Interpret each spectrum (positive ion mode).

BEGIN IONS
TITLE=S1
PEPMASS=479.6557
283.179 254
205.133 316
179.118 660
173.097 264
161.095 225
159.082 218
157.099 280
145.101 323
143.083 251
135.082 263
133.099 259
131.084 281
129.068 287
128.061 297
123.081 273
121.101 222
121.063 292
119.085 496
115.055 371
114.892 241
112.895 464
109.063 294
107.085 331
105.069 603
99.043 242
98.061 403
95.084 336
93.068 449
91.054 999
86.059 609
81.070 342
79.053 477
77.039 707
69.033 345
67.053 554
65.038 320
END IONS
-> Small ions: 123.081 C8H11O+, 121.101 C9H13+, 119.085 C9H11+, 107.085 C8H11+, 91.054 C7H7+, 81.070 C6H9+. Retention 5.4 min.

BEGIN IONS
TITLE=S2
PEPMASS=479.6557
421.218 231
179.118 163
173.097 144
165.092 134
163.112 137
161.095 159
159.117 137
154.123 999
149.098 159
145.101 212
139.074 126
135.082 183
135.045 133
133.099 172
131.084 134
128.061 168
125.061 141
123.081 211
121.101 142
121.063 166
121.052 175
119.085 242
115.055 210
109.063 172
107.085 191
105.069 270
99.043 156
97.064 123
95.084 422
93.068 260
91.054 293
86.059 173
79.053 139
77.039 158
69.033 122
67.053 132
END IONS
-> Small ions: 163.112 C11H15O+, 159.117 C12H15+, 154.123 C9H16NO+, 123.081 C8H11O+, 121.101 C9H13+, 119.085 C9H11+, 107.085 C8H11+, 91.054 C7H7+. Retention 5.4 min.

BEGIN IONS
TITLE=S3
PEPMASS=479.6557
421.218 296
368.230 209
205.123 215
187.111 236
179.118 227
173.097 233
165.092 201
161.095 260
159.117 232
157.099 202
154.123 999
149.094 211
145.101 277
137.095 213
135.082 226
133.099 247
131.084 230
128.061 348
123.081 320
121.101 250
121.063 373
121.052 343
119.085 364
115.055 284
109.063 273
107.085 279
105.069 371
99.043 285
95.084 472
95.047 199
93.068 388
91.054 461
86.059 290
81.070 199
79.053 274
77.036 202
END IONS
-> Small ions: 159.117 C12H15+, 154.123 C9H16NO+, 123.081 C8H11O+, 121.101 C9H13+, 119.085 C9H11+, 107.085 C8H11+, 91.054 C7H7+, 81.070 C6H9+. Retention 5.4 min.

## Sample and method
Study organism: Water
Method: in-house method, reversed-phase LC-HRMS
Material: drinking water passive sampler extract
